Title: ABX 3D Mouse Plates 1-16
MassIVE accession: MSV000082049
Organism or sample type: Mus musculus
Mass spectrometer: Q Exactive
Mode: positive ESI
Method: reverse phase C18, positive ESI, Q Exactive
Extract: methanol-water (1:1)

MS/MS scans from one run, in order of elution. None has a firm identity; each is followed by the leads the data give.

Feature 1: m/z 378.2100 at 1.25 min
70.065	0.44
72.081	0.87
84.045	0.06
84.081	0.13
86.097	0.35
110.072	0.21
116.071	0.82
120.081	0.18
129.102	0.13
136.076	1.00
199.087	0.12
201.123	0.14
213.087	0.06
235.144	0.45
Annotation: Fragments with one fitting formula: 136.076 C8H10NO+, 129.102 C6H13N2O+, 120.081 C8H10N+, 116.071 C5H10NO2+, 110.072 C5H8N3+, 86.097 C5H12N+, 84.081 C5H10N+, 84.045 C4H6NO+, 72.081 C4H10N+, 70.065 C4H8N+. Possible markers: 136.076 (tyrosine immonium), 120.081 (phenylalanine immonium), 110.072 (histidine immonium). Formula: undetermined. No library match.

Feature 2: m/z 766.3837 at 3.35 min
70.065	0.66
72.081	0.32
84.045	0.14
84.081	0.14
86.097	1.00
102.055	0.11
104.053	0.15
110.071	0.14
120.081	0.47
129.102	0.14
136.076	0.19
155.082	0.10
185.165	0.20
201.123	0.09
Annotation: Fragments with one fitting formula: 155.082 C7H11N2O2+, 136.076 C8H10NO+, 129.102 C6H13N2O+, 120.081 C8H10N+, 110.071 C5H8N3+, 102.055 C4H8NO2+, 86.097 C5H12N+, 84.081 C5H10N+, 84.045 C4H6NO+, 72.081 C4H10N+, 70.065 C4H8N+. Possible markers: 136.076 (tyrosine immonium), 120.081 (phenylalanine immonium), 86.097 (leucine or isoleucine immonium). Formula: undetermined. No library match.

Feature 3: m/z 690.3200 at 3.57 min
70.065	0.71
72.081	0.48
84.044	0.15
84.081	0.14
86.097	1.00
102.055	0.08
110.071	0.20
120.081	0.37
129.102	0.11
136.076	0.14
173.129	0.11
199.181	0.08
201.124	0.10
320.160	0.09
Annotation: Fragments with one fitting formula: 173.129 C8H17N2O2+, 136.076 C8H10NO+, 129.102 C6H13N2O+, 120.081 C8H10N+, 110.071 C5H8N3+, 102.055 C4H8NO2+, 86.097 C5H12N+, 84.081 C5H10N+, 84.044 C4H6NO+, 72.081 C4H10N+, 70.065 C4H8N+. Possible markers: 120.081 (phenylalanine immonium), 110.071 (histidine immonium), 86.097 (leucine or isoleucine immonium). Formula: undetermined. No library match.

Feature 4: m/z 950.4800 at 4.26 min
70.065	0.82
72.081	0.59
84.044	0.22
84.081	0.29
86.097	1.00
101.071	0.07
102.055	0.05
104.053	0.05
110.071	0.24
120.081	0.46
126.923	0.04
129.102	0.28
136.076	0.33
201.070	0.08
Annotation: Fragments with one fitting formula: 129.102 C6H13N2O+, 120.081 C8H10N+, 110.071 C5H8N3+, 102.055 C4H8NO2+, 101.071 C4H9N2O+, 86.097 C5H12N+, 84.081 C5H10N+, 84.044 C4H6NO+, 72.081 C4H10N+, 70.065 C4H8N+. Possible markers: 120.081 (phenylalanine immonium), 110.071 (histidine immonium), 86.097 (leucine or isoleucine immonium). Formula: undetermined. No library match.

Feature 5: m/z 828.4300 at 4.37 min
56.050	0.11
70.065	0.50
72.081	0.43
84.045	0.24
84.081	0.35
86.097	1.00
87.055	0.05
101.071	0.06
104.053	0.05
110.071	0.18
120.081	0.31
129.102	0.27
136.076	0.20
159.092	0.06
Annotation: Fragments with one fitting formula: 159.092 C10H11N2+, 136.076 C8H10NO+, 129.102 C6H13N2O+, 120.081 C8H10N+, 110.071 C5H8N3+, 101.071 C4H9N2O+, 86.097 C5H12N+, 84.081 C5H10N+, 84.045 C4H6NO+, 72.081 C4H10N+, 70.065 C4H8N+, 56.050 C3H6N+. Possible markers: 136.076 (tyrosine immonium), 120.081 (phenylalanine immonium), 110.071 (histidine immonium). Formula: undetermined. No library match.

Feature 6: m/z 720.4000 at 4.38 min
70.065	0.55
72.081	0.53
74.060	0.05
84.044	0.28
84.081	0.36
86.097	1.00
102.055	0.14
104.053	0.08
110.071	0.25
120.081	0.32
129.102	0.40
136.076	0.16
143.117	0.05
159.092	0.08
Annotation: Fragments with one fitting formula: 159.092 C10H11N2+, 136.076 C8H10NO+, 129.102 C6H13N2O+, 120.081 C8H10N+, 110.071 C5H8N3+, 102.055 C4H8NO2+, 86.097 C5H12N+, 84.081 C5H10N+, 84.044 C4H6NO+, 74.060 C3H8NO+, 72.081 C4H10N+, 70.065 C4H8N+. Possible markers: 136.076 (tyrosine immonium), 120.081 (phenylalanine immonium), 110.071 (histidine immonium). Formula candidates: C44H54N3O6+, score 0.10. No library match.

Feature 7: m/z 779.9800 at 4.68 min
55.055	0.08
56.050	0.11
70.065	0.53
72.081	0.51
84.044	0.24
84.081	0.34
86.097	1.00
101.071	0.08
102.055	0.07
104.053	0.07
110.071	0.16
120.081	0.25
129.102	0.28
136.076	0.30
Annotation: Fragments with one fitting formula: 136.076 C8H10NO+, 129.102 C6H13N2O+, 120.081 C8H10N+, 110.071 C5H8N3+, 102.055 C4H8NO2+, 101.071 C4H9N2O+, 86.097 C5H12N+, 84.081 C5H10N+, 84.044 C4H6NO+, 72.081 C4H10N+, 70.065 C4H8N+, 56.050 C3H6N+, 55.055 C4H7+. Possible markers: 136.076 (tyrosine immonium), 120.081 (phenylalanine immonium), 110.071 (histidine immonium). Formula: undetermined. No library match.

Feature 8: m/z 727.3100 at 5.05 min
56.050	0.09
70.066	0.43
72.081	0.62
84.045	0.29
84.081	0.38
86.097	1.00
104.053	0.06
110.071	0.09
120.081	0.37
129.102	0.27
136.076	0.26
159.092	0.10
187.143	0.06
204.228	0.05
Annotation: Fragments with one fitting formula: 159.092 C10H11N2+, 136.076 C8H10NO+, 129.102 C6H13N2O+, 120.081 C8H10N+, 110.071 C5H8N3+, 86.097 C5H12N+, 84.081 C5H10N+, 84.045 C4H6NO+, 72.081 C4H10N+, 70.066 C4H8N+, 56.050 C3H6N+. Possible markers: 136.076 (tyrosine immonium), 120.081 (phenylalanine immonium), 86.097 (leucine or isoleucine immonium). Formula: undetermined. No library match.

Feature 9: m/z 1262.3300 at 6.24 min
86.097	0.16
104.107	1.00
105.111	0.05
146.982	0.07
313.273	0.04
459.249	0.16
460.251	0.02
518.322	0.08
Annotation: Fragments with one fitting formula: 104.107 C5H14NO+, 86.097 C5H12N+. Possible markers: 104.107 (choline). Formula: undetermined. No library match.
